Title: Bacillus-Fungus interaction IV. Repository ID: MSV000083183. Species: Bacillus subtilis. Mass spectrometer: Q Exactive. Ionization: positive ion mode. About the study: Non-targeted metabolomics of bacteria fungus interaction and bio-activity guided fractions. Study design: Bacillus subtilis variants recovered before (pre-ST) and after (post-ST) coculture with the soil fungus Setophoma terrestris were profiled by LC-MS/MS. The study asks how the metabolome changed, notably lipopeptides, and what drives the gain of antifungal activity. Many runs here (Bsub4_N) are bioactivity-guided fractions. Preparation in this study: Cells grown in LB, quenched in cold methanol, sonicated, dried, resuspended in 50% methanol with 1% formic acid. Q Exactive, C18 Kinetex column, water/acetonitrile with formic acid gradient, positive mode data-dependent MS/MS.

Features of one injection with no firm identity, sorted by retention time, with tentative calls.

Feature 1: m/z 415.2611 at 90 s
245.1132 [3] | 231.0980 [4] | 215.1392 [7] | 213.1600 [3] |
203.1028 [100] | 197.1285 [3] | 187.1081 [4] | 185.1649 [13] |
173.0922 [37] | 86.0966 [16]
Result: Small ions: 173.0922 C7H13N2O3+, 86.0966 C5H12N+. Commonly read as 86.0966 (leucine or isoleucine immonium), though other structures fit. Ranked ion formulas (unconfirmed): C24H35N2O4+ (score 0.15, explains 84%).

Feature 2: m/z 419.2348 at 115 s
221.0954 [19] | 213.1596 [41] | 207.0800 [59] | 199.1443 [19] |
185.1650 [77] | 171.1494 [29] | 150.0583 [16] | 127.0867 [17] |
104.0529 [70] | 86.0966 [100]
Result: Small ions: 171.1494 C9H19N2O+, 127.0867 C6H11N2O+, 86.0966 C5H12N+. Commonly read as 86.0966 (leucine or isoleucine immonium), though other structures fit.

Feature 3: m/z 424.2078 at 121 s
293.1134 [17] = C14H17N2O5+ | 247.1081 [10] = C13H15N2O3+ | 243.1342 [37] = C11H19N2O4+ | 215.1394 [75] = C10H19N2O3+ |
197.1283 [12] = C10H17N2O2+ | 182.0813 [31] = C9H12NO3+ | 165.0546 [12] = C9H9O3+ | 136.0759 [23] = C8H10NO+ |
102.0550 [14] = C4H8NO2+ | 86.0966 [100] = C5H12N+
Result: Tentatively Ile-Glu-Tyr, CCC(C)C(N)C(=O)NC(CCC(=O)O)C(=O)NC(Cc1ccc(O)cc1)C(=O)O or a related isomer (C20H29N3O7, [M+H]+). Likely class: Polypeptides.
Ranked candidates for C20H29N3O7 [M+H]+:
  Ile-Glu-Tyr, CCC(C)C(N)C(=O)NC(CCC(=O)O)C(=O)NC(Cc1ccc(O)cc1)C(=O)O: 18%
  Leu-Glu-Tyr, CC(C)CC(N)C(=O)NC(CCC(=O)O)C(=O)NC(Cc1ccc(O)cc1)C(=O)O: 6%
  not listed: 76%

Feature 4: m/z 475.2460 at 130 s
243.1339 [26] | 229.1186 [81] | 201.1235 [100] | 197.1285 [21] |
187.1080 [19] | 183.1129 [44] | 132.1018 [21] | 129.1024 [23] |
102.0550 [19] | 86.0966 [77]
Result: Small ions: 132.1018 C6H14NO2+, 129.1024 C6H13N2O+, 102.0550 C4H8NO2+, 86.0966 C5H12N+. Commonly read as 86.0966 (leucine or isoleucine immonium), though other structures fit. Ranked ion formulas (unconfirmed): C25H35N2O7+ (score 0.08, explains 100%).

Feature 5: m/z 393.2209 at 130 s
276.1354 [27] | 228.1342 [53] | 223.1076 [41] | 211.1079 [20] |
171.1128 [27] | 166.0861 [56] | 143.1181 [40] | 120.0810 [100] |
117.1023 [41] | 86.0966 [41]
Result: Small ions: 171.1128 C8H15N2O2+, 143.1181 C7H15N2O+, 120.0810 C8H10N+, 117.1023 C5H13N2O+, 86.0966 C5H12N+. Commonly read as 120.0810 (phenylalanine immonium), 86.0966 (leucine or isoleucine immonium), though other structures fit.

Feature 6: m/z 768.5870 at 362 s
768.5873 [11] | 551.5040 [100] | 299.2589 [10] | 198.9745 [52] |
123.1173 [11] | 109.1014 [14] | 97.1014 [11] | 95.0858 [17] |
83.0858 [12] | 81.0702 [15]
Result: Small ions: 123.1173 C9H15+, 109.1014 C8H13+, 97.1014 C7H13+, 95.0858 C7H11+, 83.0858 C6H11+, 81.0702 C6H9+.

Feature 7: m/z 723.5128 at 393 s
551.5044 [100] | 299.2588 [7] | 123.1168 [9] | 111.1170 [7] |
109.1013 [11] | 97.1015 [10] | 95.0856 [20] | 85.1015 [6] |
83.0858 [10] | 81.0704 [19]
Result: Small ions: 123.1168 C9H15+, 111.1170 C8H15+, 109.1013 C8H13+, 97.1015 C7H13+, 95.0856 C7H11+, 85.1015 C6H13+, 83.0858 C6H11+, 81.0704 C6H9+.

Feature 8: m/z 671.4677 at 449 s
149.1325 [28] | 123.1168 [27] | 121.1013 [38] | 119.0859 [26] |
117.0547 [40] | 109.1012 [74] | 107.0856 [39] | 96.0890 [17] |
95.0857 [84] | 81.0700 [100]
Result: Small ions: 149.1325 C11H17+, 123.1168 C9H15+, 121.1013 C9H13+, 119.0859 C9H11+, 117.0547 C5H9O3+, 109.1012 C8H13+, 107.0856 C8H11+, 95.0857 C7H11+, 81.0700 C6H9+. Ranked ion formulas (unconfirmed): C44H63O5+ (score 0.46, explains 82%); C37H68O8P+ (score 0.11, explains 82%).
